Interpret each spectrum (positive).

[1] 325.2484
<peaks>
85.065 Th, 12 = C5H9O+
109.065 Th, 19 = C7H9O+
114.092 Th, 90 = C6H12NO+
127.075 Th, 14 = C7H11O2+ (loss of C11H22N2O)
131.118 Th, 85 = C6H15N2O+ (loss of C12H18O2)
143.118 Th, 13 = C7H15N2O+ (loss of C11H18O2)
145.102 Th, 7 = C11H13+ (loss of C7H20N2O3)
159.117 Th, 12 = C12H15+ (loss of C6H18N2O3)
163.076 Th, 15 = C10H11O2+ (loss of C8H22N2O)
171.117 Th, 14 = C13H15+ (loss of C5H18N2O3)
173.096 Th, 17 = C12H13O+ (loss of C6H20N2O2)
175.112 Th, 8 = C12H15O+ (loss of C6H18N2O2)
189.091 Th, 12
199.181 Th, 12 = C11H23N2O+ (loss of C7H10O2)
201.091 Th, 19
205.123 Th, 11
215.108 Th, 15
217.123 Th, 13
219.103 Th, 14
233.117 Th, 18
243.139 Th, 13
247.097 Th, 12
257.186 Th, 33 = C13H25N2O3+ (loss of C5H8)
261.113 Th, 25
279.123 Th, 19
289.107 Th, 14
307.121 Th, 32
325.249 Th, 100 = precursor
</peaks>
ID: Best ion formula, uncertain: C18H33N2O3+. RT = 4.2 min

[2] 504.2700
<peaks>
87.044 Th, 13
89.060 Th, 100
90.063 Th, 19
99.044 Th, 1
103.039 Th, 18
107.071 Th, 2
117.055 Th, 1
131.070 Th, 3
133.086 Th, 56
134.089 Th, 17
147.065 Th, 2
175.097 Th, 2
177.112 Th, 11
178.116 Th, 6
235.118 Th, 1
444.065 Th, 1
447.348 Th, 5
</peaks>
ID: Fragments with one fitting formula: 133.086 C6H13O3+, 103.039 C4H7O3+, 89.060 C4H9O2+, 87.044 C4H7O2+. RT = 4.3 min

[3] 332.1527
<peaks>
81.070 Th, 10 = C6H9+
91.055 Th, 11 = C7H7+
97.065 Th, 11 = C6H9O+
105.070 Th, 30 = C8H9+
109.065 Th, 20 = C7H9O+
111.045 Th, 9 = C6H7O2+
119.086 Th, 18 = C9H11+
121.101 Th, 19 = C9H13+
122.027 Th, 77 = C3H8NO2S+
123.081 Th, 10 = C8H11O+
131.086 Th, 58 = C10H11+
133.101 Th, 47 = C10H13+ (loss of C5H13NO5S)
147.117 Th, 19 = C11H15+ (loss of C4H11NO5S)
149.096 Th, 23 = C10H13O+ (loss of C5H13NO4S)
163.112 Th, 22 = C11H15O+ (loss of C4H11NO4S)
165.091 Th, 11 = C10H13O2+ (loss of C5H13NO3S)
169.086 Th, 10 = C9H13O3+ (loss of C6H13NO2S)
175.112 Th, 46 = C12H15O+ (loss of C3H11NO4S)
178.053 Th, 9 = C6H12NO3S+ (loss of C9H14O2)
193.123 Th, 21 = C12H17O2+ (loss of C3H9NO3S)
209.118 Th, 9 = C12H17O3+ (loss of C3H9NO2S)
233.118 Th, 9 = C14H17O3+ (loss of CH9NO2S)
251.129 Th, 24 = C14H19O4+ (loss of CH7NOS)
269.138 Th, 11
279.123 Th, 11
286.148 Th, 11 = C14H24NO3S+ (loss of CH2O2)
297.132 Th, 39
332.153 Th, 100 = precursor
</peaks>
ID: Likely formula C15H25NO5S ([M+H]+, ion C15H26NO5S+). RT = 4.3 min

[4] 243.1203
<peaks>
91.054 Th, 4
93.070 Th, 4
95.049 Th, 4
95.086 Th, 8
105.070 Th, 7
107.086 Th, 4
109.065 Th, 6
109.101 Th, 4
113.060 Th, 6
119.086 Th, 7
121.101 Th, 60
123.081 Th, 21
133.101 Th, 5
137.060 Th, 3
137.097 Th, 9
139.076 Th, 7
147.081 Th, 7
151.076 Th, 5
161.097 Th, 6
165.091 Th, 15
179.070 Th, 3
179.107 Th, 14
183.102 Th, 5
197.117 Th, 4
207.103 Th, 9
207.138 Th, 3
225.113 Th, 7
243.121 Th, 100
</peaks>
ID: Ranked ion formulas (unconfirmed): C10H20NaO5+, score 0.11. Fragments with one fitting formula: 133.101 C10H13+, 119.086 C9H11+, 107.086 C8H11+, 105.070 C8H9+, 93.070 C7H9+, 91.054 C7H7+. RT = 4.3 min

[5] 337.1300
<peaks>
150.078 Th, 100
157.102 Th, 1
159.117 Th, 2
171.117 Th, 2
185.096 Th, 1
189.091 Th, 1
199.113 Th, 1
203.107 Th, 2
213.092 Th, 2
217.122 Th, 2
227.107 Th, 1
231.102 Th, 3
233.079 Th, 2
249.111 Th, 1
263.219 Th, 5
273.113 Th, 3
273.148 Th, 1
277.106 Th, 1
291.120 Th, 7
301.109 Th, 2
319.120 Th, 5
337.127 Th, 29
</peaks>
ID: Likely calcium adduct ion: CaC14H26O5Na+. RT = 4.3 min

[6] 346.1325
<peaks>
76.022 Th, 7 = C2H6NS+
91.054 Th, 8 = C7H7+
93.070 Th, 4
95.049 Th, 4 = C6H7O+
102.055 Th, 18 = C4H8NO2+
105.001 Th, 5 = C3H5O2S+
105.070 Th, 13 = C8H9+
107.050 Th, 7 = C7H7O+
117.070 Th, 6 = C9H9+
119.086 Th, 26 = C9H11+
120.066 Th, 7 = C4H10NO3+
122.027 Th, 75 = C3H8NO2S+
129.070 Th, 6 = C10H9+
133.101 Th, 18 = C10H13+
143.086 Th, 16 = C11H11+
147.081 Th, 35 = C10H11O+ (loss of C5H13NO5S)
161.096 Th, 100 = C11H13O+ (loss of C4H11NO5S)
163.112 Th, 7 = C11H15O+ (loss of C4H9NO5S)
165.091 Th, 6 = C10H13O2+ (loss of C5H11NO4S)
169.087 Th, 2
171.081 Th, 7 = C12H11O+ (loss of C3H13NO5S)
179.107 Th, 33 = C11H15O2+ (loss of C4H9NO4S)
189.091 Th, 73 = C12H13O2+ (loss of C3H11NO4S)
207.102 Th, 37 = C12H15O3+ (loss of C3H9NO3S)
225.113 Th, 5 = C12H17O4+ (loss of C3H7NO2S)
311.113 Th, 3
328.213 Th, 4
346.133 Th, 12 = precursor
</peaks>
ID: Likely formula C15H23NO6S ([M+H]+, ion C15H24NO6S+). RT = 4.3 min

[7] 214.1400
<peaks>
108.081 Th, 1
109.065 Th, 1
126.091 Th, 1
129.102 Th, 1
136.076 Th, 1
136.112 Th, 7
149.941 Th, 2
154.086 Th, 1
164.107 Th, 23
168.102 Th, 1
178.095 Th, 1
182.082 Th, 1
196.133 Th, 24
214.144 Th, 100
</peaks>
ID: No confident match or formula. RT = 4.5 min

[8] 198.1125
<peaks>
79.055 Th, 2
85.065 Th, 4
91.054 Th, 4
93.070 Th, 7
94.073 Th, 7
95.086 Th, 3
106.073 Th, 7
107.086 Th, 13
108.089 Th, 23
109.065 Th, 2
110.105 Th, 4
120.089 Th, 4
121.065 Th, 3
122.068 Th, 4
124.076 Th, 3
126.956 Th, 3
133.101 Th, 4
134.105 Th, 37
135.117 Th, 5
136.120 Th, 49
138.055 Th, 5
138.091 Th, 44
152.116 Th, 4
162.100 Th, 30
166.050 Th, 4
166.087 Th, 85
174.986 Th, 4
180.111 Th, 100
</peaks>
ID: Neutral losses: CH4O to 166.087, C2H4O2 to 138.091. Fragments with one fitting formula: 138.091 C8H12NO+, 138.055 C7H8NO2+, 135.117 C10H15+, 107.086 C8H11+, 93.070 C7H9+. RT = 4.5 min

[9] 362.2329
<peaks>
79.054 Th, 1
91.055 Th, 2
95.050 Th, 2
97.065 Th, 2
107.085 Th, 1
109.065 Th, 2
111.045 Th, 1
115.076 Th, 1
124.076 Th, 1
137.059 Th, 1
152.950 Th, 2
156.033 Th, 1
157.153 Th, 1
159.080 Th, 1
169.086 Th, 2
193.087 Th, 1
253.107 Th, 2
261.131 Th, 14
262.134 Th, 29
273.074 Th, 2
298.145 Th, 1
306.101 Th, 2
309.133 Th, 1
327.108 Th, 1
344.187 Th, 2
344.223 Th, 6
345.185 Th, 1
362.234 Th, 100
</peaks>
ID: Best ion formula, uncertain: C21H32NO4+. RT = 4.5 min

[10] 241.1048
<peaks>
93.070 Th, 6 = C7H9+ (loss of C3H9NaO5)
97.065 Th, 4
107.086 Th, 9 = C8H11+ (loss of C2H7NaO5)
109.065 Th, 5 = C7H9O+ (loss of C3H9NaO4)
111.044 Th, 7 = C6H7O2+ (loss of C4H11NaO3)
111.080 Th, 4
113.060 Th, 5 = C6H9O2+ (loss of C4H9NaO3)
121.065 Th, 8 = C8H9O+ (loss of C2H9NaO4)
121.101 Th, 7 = C9H13+ (loss of CH5NaO5)
123.080 Th, 7 = C8H11O+ (loss of C2H7NaO4)
125.096 Th, 5 = C8H13O+ (loss of C2H5NaO4)
135.081 Th, 19 = C9H11O+ (loss of CH7NaO4)
139.075 Th, 62 = C8H11O2+ (loss of C2H7NaO3)
149.096 Th, 7 = C10H13O+ (loss of H5NaO4)
153.091 Th, 7 = C9H13O2+ (loss of CH5NaO3)
163.076 Th, 22 = C10H11O2+ (loss of H7NaO3)
163.112 Th, 8
167.070 Th, 7 = C9H11O3+ (loss of CH7NaO2)
167.107 Th, 4 = C10H15O2+ (loss of H3NaO3)
177.091 Th, 11
177.128 Th, 4
181.086 Th, 99 = C10H13O3+ (loss of H5NaO2)
195.102 Th, 12
205.123 Th, 6
209.080 Th, 15
223.097 Th, 14
223.132 Th, 9
241.105 Th, 100 = precursor
</peaks>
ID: Likely formula C10H18O5 ([M+Na]+, ion C10H18NaO5+). RT = 4.5 min

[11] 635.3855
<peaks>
87.044 Th, 15 = C4H7O2+
89.060 Th, 100 = C4H9O2+
107.070 Th, 2
131.070 Th, 3
133.086 Th, 56 = C6H13O3+
166.982 Th, 2
177.112 Th, 10 = C8H17O4+
237.156 Th, 1
479.430 Th, 2
</peaks>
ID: [M+H]+ of C28H58O15, probably HO-PEG14-OH, OCCOCCOCCOCCOCCOCCOCCOCCOCCOCCOCCOCCOCCOCCO. RT = 4.7 min.
Chance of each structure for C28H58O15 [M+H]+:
HO-PEG14-OH, OCCOCCOCCOCCOCCOCCOCCOCCOCCOCCOCCOCCOCCOCCO 0.83
not listed 0.17

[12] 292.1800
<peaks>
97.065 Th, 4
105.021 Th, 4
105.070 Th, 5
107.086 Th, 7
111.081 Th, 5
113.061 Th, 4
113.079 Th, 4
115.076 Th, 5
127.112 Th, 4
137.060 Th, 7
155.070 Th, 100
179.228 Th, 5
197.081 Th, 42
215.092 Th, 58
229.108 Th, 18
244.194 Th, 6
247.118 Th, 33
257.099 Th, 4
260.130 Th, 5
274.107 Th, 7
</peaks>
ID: Fragments with one fitting formula: 115.076 C6H11O2+, 107.086 C8H11+. RT = 4.8 min

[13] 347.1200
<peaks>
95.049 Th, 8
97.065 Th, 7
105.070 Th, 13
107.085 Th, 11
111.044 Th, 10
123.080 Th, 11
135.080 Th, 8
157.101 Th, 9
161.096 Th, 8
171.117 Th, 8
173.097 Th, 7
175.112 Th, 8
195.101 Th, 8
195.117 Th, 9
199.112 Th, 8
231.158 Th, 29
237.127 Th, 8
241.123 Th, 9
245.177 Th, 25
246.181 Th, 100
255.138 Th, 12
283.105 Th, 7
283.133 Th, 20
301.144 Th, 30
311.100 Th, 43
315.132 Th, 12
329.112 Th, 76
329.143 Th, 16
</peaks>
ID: Best ion formula, uncertain: C22H20O2P+. RT = 4.8 min

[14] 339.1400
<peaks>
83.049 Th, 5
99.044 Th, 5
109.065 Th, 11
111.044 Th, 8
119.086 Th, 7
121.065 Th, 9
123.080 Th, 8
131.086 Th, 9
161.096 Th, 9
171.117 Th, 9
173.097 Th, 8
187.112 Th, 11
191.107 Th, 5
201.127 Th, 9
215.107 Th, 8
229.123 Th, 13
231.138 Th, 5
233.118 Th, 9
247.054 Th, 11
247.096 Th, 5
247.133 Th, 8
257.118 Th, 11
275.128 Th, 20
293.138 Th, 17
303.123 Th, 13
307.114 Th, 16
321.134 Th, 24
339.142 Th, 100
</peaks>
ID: Likely calcium adduct ion: CaC17H28O2Cl+. RT = 4.8 min

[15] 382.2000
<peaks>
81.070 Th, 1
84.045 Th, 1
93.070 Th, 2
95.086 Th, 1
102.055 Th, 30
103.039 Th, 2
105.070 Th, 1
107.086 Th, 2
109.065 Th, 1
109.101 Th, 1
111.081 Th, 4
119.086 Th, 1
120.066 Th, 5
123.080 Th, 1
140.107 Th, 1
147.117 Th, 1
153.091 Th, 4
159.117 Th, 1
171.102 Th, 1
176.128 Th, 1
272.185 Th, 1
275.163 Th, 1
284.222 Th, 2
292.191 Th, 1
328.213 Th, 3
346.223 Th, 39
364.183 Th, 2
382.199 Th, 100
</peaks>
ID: Neutral losses: HCl to 346.223. Fragments with one fitting formula: 120.066 C4H10NO3+, 111.081 C7H11O+, 107.086 C8H11+, 103.039 C4H7O3+, 102.055 C4H8NO2+. RT = 4.9 min

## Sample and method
Organism or sample type: Pseudo-nitzschia multiseries
MS platform: Q-Exactive
Preparation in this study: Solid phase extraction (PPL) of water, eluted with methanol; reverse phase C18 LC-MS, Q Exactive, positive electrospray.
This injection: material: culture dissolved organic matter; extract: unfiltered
Study: Pseudonitzschia Metabolomes
